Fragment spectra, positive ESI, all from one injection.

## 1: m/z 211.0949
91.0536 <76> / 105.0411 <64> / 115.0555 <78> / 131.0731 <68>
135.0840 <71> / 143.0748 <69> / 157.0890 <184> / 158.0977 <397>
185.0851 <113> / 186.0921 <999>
Not annotated. Observed at 3.6 min.

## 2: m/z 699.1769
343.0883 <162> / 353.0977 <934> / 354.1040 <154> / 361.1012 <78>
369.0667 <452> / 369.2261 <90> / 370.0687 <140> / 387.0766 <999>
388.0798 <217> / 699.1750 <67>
Formula candidates: C30H35O19+, score 0.68; C24H36N4O18P+, score 0.10. The first would be C30H34O19 as [M+H]+. If C30H35O19+: assigned ions: 369.0667 C12H17O13+, 343.0883 C11H19O12+. Observed at 3.8 min.

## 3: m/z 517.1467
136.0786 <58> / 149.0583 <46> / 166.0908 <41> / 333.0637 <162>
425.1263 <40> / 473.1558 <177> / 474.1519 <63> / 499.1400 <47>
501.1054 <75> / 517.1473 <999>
Neutral losses: H2O to 499.1400, CO2 to 473.1558. Observed at 3.9 min.

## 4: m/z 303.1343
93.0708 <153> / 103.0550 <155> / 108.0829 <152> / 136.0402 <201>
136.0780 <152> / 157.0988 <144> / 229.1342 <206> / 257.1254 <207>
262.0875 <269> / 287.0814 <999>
Best ion formula, uncertain: C16H19N2O4+. A better scan would help confirm this. Some main peaks are unassigned, so the spectrum may be mixed. Observed at 4.0 min.

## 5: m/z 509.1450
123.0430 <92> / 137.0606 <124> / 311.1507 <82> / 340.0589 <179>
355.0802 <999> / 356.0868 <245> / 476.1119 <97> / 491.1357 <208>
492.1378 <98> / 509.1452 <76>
Ion C27H25O10+, likely [M+H]+ of C27H24O10; structure open. (p = 0.81). Observed at 4.3 min.
Structure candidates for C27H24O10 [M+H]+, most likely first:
  COc1cc(C2c3c(cc(OC)c(O)c3OC)-c3oc4cc(O)cc(O)c4c(=O)c3C2CO)ccc1O: 0.14
  something else: 0.86
Peak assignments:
  509.1452: precursor
  491.1357: C27H23O9+
  355.0802: C19H15O7+
  137.0606: C8H9O2+

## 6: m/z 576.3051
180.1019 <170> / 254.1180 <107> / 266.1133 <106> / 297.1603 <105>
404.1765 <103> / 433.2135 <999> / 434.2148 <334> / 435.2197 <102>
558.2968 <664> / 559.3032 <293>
Neutral losses: H2O to 558.2968. Formula candidates: C29H48NNaO7P+, score 0.27. Observed at 4.4 min.

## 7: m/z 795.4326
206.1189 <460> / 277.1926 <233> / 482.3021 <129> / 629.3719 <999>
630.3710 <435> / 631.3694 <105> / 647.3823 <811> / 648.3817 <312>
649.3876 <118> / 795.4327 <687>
[M+H]+ of C46H58N4O8; best candidate, uncertain: O=C(CCc1ccc(O)cc1)NCCCN(CCCCN(CCCNC(=O)CCc1ccc(O)cc1)C(=O)CCc1ccc(O)cc1)C(=O)CCc1ccc(O)cc1. (p = 0.54). Observed at 4.5 min.
Structure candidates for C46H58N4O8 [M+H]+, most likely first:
  O=C(CCc1ccc(O)cc1)NCCCN(CCCCN(CCCNC(=O)CCc1ccc(O)cc1)C(=O)CCc1ccc(O)cc1)C(=O)CCc1ccc(O)cc1: 0.54
  something else: 0.46
Peak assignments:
  795.4327: precursor
  648.3817: C41H50N3O4+
  630.3710: C41H48N3O3+
  482.3021: C28H40N3O4+
  277.1926: C16H25N2O2+
  206.1189: C12H16NO2+

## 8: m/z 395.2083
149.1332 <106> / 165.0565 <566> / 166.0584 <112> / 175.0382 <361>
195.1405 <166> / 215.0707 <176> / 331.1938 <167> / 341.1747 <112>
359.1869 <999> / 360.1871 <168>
Ion C21H31O7+, likely [M+H]+ of C21H30O7; structure open. (p = 0.82). Observed at 4.9 min.
Peak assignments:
  359.1869: C21H27O5+
  341.1747: C21H25O4+
  331.1938: C20H27O4+
  215.0707: C13H11O3+
  195.1405: C12H19O2+
  165.0565: C9H9O3+
  149.1332: C11H17+

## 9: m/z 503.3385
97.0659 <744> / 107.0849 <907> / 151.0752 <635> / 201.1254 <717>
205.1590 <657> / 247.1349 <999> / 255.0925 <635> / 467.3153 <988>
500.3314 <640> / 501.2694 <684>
Best ion formula, uncertain: C30H47O6+. Observed at 4.9 min.

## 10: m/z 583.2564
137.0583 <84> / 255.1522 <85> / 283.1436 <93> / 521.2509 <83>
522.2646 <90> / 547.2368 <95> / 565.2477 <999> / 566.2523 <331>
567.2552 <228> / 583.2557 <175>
Best ion formula, uncertain: C33H35N4O6+. (p = 0.87). Observed at 5.6 min.
Peak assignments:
  583.2557: precursor
  565.2477: C33H33N4O5+
  547.2368: C33H31N4O4+
  255.1522: C16H19N2O+

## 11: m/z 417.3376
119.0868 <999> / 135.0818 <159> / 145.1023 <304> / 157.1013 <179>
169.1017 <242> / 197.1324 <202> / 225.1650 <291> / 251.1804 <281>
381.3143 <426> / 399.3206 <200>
Composition C27H45O3+; not identified further. A better scan would help confirm this. (p = 0.98). Observed at 5.9 min.
Peak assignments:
  381.3143: C27H41O+
  225.1650: C17H21+
  197.1324: C15H17+
  169.1017: C13H13+
  157.1013: C12H13+
  145.1023: C11H13+
  135.0818: C9H11O+
  119.0868: C9H11+

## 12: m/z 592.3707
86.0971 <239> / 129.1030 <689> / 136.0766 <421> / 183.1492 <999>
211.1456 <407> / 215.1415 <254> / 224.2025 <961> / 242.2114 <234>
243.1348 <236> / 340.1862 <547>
Low-mass fragments fit 86.0971 C5H12N+. Possible markers: 86.0971 (leucine or isoleucine immonium). Observed at 6.3 min.

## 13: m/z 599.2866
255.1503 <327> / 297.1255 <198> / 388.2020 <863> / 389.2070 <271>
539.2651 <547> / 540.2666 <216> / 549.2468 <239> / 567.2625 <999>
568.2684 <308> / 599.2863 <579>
Ion C34H39N4O6+, likely [M+H]+ of C34H38N4O6; structure open. Class: Tetrapyrroles and derivatives. A better scan would help confirm this. (p = 0.89). Observed at 6.8 min.
Structure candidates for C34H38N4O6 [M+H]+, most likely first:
  CCc1c2[nH]c(c1C)C=c1[nH]c(c(C)c1=CO)C=C1NC(C3=c4[nH]c(c(C)c4C(=O)C3C(=O)OC)=C2)C(CCC(=O)O)C1C: 0.11
  CCc1c2[nH]c(c1=CO)=Cc1[nH]c(c(C)c1C)C=C1NC(C3=c4[nH]c(c(C)c4C(=O)C3C(=O)OC)=C2)C(CCC(=O)O)C1C: 0.06
  something else: 0.83
Peak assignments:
  599.2863: precursor
  567.2625: C33H35N4O5+
  539.2651: C32H35N4O4+
  388.2020: C24H26N3O2+
  297.1255: C17H17N2O3+
  255.1503: C16H19N2O+

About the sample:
Sample origin: Ceratotherium simum simum
Acquired on: maXis
Preparation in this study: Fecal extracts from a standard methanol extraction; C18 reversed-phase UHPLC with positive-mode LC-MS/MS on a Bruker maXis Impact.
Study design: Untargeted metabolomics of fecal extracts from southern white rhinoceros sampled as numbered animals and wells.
Material: feces
Method: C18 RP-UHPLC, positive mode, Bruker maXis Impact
Extract: methanol
Project: SD Zoo - TheWilds - Maxis
Tags: Rhino, fecal
MassIVE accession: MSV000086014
